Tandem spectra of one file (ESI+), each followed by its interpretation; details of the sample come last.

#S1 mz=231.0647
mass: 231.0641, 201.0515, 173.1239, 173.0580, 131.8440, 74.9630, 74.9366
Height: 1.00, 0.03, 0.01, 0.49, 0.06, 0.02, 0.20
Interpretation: Best ion formula, uncertain: C13H11O4+. This scan alone may not settle the call. Eluted at 822 s.

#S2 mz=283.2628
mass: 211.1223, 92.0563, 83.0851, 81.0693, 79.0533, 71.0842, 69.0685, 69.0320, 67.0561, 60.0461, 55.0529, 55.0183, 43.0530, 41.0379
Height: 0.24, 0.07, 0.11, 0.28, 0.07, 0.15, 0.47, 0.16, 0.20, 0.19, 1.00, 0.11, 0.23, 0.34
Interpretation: Best ion formula, uncertain: C18H35O2+. Eluted at 807 s.

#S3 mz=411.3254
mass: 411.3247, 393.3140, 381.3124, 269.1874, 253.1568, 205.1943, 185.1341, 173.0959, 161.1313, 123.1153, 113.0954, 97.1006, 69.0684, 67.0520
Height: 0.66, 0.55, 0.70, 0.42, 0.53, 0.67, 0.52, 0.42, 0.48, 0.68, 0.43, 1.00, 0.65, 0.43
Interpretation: Neutral losses: H2O to 393.3140. Best ion formula, uncertain: C28H43O2+. Eluted at 829 s.

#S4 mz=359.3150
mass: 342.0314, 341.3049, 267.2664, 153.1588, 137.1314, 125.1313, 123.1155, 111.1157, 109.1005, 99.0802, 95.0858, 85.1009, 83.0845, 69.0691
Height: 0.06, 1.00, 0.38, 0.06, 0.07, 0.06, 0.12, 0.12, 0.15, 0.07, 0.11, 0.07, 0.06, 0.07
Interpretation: Neutral losses: H2O to 341.3049. Probably MG 18:0, C21H42O4, as [M+H]+. Eluted at 815 s.

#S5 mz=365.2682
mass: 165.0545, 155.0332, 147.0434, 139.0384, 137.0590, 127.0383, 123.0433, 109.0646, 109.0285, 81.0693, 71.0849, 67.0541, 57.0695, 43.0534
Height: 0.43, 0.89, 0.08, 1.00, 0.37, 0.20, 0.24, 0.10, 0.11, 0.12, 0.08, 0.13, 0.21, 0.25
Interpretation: Fragment formulas: 155.0332 C7H7O4+, 139.0384 C7H7O3+. Tentatively 1-(2,4,6-trihydroxyphenyl)hexadecan-1-one, CCCCCCCCCCCCCCCC(=O)c1c(O)cc(O)cc1O or a related isomer (C22H36O4, [M+H]+). Eluted at 824 s.
Chance of each structure for C22H36O4 [M+H]+: 1-(2,4,6-trihydroxyphenyl)hexadecan-1-one, CCCCCCCCCCCCCCCC(=O)c1c(O)cc(O)cc1O, p=0.29; other, p=0.71

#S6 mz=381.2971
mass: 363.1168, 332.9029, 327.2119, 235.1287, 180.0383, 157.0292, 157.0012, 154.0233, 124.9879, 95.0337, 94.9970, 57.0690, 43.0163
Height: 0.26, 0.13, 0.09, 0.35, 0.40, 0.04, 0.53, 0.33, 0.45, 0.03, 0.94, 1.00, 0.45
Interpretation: The ion is C21H42NaO4+. This ion alone may not settle the call. Eluted at 810 s.

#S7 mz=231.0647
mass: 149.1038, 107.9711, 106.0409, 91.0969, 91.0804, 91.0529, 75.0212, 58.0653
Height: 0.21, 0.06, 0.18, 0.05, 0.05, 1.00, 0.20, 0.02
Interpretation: Best ion formula, uncertain: C13H11O4+. This scan alone may not settle the call. Eluted at 822 s.

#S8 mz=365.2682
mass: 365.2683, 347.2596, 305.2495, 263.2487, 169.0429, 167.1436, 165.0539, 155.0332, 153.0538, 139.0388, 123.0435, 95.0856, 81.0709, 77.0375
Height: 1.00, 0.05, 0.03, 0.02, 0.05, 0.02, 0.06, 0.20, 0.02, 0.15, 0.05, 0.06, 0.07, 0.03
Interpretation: The ion is C22H37O4+. This scan alone may not settle the call. Eluted at 828 s.
Chance of each structure for C22H36O4 [M+H]+: 1-(2,4,6-trihydroxyphenyl)hexadecan-1-one, CCCCCCCCCCCCCCCC(=O)c1c(O)cc(O)cc1O, p=0.12; other, p=0.88

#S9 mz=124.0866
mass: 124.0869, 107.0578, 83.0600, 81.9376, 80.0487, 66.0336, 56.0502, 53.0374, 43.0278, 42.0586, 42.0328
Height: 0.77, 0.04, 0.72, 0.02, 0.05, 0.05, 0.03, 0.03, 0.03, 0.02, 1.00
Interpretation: The ion is C6H10N3+. This scan alone may not settle the call. Eluted at 809 s.

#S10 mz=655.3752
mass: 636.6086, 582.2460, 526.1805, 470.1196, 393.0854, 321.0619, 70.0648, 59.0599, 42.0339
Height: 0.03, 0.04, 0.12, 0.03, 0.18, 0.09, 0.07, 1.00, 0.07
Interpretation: Low-mass fragments fit 70.0648 C4H8N+, 59.0599 C2H7N2+, 42.0339 C2H4N+. Eluted at 819 s.

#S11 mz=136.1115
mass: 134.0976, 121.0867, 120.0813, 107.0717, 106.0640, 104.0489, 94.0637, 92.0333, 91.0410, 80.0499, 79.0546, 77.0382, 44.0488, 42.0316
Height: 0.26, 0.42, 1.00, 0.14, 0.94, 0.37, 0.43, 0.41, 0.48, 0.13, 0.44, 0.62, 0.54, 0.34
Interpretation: Neutral losses: C3H6 to 94.0637, C4H8 to 80.0499, C3H9N to 77.0382. The ion is C9H14N+. This scan alone may not settle the call. Eluted at 826 s.

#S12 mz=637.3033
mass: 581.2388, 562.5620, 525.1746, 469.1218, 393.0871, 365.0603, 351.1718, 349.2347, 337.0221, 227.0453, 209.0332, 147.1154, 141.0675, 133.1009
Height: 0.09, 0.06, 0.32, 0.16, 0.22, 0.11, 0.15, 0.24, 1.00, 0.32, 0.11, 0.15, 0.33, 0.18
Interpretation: Best ion formula, uncertain: C33H51O8P2+. Eluted at 818 s.
Chance of each structure for C33H50O8P2 [M+H]+: CC(C)(C)c1ccc(OP2(=O)OCC3(CO2)COP(=O)(Oc2ccc(C(C)(C)C)cc2C(C)(C)C)OC3)c(C(C)(C)C)c1, p=0.29; CC(C)(C)c1cccc(C(C)(C)C)c1OP1(=O)OCC2(CO1)COP(=O)(Oc1c(C(C)(C)C)cccc1C(C)(C)C)OC2 (in silico), p=0.07; other, p=0.64

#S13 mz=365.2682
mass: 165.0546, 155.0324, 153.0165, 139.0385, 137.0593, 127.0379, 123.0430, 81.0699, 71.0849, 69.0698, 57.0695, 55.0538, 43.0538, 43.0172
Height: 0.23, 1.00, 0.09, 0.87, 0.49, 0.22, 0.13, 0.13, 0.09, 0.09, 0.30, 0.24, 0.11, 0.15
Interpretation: The ion is C22H37O4+. Eluted at 822 s.

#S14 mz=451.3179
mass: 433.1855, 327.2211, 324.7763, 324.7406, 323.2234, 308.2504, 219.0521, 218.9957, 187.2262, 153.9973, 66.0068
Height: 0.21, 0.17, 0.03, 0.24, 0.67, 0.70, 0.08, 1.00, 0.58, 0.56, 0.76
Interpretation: The ion is C28H44NaO3+. This ion alone may not settle the call. Much of the strong signal is not assigned to this ion. Eluted at 808 s.

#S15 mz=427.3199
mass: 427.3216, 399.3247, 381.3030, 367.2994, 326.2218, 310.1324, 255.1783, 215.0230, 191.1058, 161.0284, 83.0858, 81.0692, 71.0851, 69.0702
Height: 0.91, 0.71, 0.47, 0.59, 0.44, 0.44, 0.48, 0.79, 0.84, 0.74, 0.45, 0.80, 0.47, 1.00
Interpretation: Neutral losses: CO to 399.3247, C2H4O2 to 367.2994. Best ion formula, uncertain: C28H43O3+. Eluted at 815 s.

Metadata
Sample origin: Aspergillus section Flavi
MS platform: Agilent Quadrupole Time-of-Flight LC/MS
Sample metadata: material: agar culture plugs; time: 7 days; medium: Czapek yeast agar (CYA); extract: isopropanol:ethyl acetate (1:3) with 1% formic acid
Project: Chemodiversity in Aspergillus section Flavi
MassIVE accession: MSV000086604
